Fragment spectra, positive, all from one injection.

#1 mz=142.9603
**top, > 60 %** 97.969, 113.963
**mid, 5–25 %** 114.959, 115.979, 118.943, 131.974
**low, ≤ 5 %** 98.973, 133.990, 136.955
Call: Likely inorganic or metal-containing ion. Confidence 0.80. RT 89 s.

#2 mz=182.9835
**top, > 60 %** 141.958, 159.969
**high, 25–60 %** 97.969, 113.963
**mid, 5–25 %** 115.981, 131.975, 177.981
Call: Likely inorganic or metal-containing ion. Confidence 0.80. RT 80 s.

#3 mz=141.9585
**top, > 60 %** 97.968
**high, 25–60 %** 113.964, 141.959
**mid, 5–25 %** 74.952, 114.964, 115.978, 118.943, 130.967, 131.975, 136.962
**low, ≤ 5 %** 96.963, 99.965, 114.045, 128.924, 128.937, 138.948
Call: Likely inorganic or metal-containing ion. Confidence 0.80. RT 106 s.

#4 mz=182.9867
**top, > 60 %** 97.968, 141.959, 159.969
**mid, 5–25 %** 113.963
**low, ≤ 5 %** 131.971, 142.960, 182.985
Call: Likely inorganic or metal-containing ion. Confidence 0.80. RT 68 s.

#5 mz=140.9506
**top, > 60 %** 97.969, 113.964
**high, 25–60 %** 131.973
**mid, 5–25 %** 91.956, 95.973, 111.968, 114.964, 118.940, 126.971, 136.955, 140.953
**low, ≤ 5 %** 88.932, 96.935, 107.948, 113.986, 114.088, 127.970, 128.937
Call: Likely inorganic or metal-containing ion. Confidence 0.80. RT 104 s.

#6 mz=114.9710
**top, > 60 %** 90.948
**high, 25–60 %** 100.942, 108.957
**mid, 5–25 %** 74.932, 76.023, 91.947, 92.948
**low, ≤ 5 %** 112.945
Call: Likely inorganic or metal-containing ion. Confidence 0.80. RT 87 s.

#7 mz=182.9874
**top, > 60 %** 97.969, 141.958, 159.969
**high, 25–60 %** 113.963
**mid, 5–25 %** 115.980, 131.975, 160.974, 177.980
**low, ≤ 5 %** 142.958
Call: Likely inorganic or metal-containing ion. Confidence 0.80. RT 91 s.

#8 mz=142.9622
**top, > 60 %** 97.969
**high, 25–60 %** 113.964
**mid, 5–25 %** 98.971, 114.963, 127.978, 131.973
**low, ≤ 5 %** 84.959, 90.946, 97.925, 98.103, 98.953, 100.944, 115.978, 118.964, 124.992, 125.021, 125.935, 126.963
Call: Likely inorganic or metal-containing ion. Confidence 0.80. RT 70 s.

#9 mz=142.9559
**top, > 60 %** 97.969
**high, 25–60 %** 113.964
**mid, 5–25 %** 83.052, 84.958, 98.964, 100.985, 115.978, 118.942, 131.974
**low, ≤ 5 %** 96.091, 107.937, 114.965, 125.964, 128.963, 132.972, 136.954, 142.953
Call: Likely inorganic or metal-containing ion. Confidence 0.80. RT 67 s.

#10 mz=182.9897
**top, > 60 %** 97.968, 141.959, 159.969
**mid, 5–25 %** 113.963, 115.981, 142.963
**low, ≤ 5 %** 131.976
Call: Likely inorganic or metal-containing ion. Confidence 0.80. RT 93 s.

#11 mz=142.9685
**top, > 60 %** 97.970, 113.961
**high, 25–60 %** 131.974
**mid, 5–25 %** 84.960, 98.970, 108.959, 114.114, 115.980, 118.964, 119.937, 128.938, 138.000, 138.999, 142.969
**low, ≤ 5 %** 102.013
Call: Likely inorganic or metal-containing ion. Confidence 0.80. RT 107 s.

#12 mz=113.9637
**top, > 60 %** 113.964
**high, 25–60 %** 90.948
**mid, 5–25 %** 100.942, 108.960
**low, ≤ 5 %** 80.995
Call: Likely inorganic or metal-containing ion. Confidence 0.80. RT 115 s.

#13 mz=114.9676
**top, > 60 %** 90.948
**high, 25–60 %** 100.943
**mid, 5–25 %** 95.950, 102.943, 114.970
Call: Likely inorganic or metal-containing ion. A better scan would help confirm this. Confidence 0.70. RT 82 s.

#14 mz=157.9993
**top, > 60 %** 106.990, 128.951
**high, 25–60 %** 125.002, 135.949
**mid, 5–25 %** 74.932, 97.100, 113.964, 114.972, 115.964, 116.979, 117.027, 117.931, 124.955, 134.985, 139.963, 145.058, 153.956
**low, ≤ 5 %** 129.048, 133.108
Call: Likely inorganic or metal-containing ion. Confidence 0.80. RT 92 s.

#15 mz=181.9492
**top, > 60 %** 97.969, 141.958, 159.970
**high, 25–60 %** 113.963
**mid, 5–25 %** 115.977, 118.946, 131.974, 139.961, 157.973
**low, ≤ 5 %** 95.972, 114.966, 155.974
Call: Likely inorganic or metal-containing ion. Confidence 0.80. RT 107 s.

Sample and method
MS platform: maXis
Study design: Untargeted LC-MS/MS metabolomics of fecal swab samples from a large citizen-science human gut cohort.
Run type: blank
Dataset: AmericanGut3K dataset
Repository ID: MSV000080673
